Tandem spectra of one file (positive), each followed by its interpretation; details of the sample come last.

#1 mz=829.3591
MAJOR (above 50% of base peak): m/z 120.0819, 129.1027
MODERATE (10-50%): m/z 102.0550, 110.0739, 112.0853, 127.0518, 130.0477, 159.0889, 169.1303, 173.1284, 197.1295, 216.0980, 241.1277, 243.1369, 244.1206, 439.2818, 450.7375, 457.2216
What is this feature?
Small ions: 129.1027 C6H13N2O+, 102.0550 C4H8NO2+. Elutes at 404 s.

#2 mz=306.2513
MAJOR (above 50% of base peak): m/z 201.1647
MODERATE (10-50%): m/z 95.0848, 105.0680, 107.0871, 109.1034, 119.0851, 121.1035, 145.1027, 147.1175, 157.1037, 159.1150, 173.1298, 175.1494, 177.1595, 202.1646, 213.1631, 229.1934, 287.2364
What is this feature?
Small ions: 119.0851 C9H11+. Elutes at 595 s.

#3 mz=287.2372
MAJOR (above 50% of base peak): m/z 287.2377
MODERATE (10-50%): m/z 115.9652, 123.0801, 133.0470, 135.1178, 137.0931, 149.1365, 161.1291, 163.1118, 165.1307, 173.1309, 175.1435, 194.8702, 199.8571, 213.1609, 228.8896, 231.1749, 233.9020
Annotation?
Fragment formulas: 231.1749 C16H23O+, 163.1118 C11H15O+, 135.1178 C10H15+, 123.0801 C8H11O+. Ion formula C20H31O+; adduct and structure open. Much of the strong signal is not assigned to this ion. Elutes at 679 s.

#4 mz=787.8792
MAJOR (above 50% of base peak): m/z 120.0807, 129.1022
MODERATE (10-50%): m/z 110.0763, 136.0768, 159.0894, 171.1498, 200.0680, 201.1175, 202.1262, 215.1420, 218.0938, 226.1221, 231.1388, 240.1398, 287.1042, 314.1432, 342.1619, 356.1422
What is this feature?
Small ions: 171.1498 C9H19N2O+, 120.0807 C8H10N+. Commonly read as 120.0807 (phenylalanine immonium), though other structures fit. Elutes at 402 s.

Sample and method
Instrument: maXis
Run type: blank
Method: aqueous extract, maXis
Dataset: Human dataset
